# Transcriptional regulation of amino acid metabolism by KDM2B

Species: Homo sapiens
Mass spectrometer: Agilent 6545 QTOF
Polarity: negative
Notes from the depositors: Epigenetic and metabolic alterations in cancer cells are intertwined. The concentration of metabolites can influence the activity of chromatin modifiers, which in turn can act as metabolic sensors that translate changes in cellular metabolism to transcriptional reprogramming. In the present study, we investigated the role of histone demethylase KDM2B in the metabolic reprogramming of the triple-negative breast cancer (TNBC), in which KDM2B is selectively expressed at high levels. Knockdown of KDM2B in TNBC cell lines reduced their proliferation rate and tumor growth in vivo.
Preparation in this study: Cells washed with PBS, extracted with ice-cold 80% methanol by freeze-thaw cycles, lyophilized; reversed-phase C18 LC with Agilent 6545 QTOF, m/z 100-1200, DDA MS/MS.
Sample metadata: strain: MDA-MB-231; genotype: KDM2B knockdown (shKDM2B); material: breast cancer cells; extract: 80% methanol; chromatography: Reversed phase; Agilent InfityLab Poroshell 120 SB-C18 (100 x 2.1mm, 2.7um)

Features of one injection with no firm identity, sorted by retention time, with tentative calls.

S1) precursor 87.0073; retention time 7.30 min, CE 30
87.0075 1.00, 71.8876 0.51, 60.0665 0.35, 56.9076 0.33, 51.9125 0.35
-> Likely inorganic or metal-containing ion.

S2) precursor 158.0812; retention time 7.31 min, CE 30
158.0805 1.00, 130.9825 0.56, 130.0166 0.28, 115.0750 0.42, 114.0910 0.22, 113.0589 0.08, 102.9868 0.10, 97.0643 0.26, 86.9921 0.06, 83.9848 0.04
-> C7H12NO3-; most likely C7H13NO3 as [M-H]-. No structure assigned.

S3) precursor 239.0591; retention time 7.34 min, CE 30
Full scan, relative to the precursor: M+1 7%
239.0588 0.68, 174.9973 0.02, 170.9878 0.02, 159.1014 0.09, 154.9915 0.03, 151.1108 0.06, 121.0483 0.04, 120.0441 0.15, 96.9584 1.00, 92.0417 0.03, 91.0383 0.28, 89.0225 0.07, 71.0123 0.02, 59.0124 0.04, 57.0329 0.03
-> Best ion formula, uncertain: C8H15O6S-.
Fragment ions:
239.0588 C8H15O6S- precursor
159.1014 C8H15O3- (SO3 lost)
96.9584 HO4S-
91.0383 C3H7O3-
59.0124 C2H3O2-
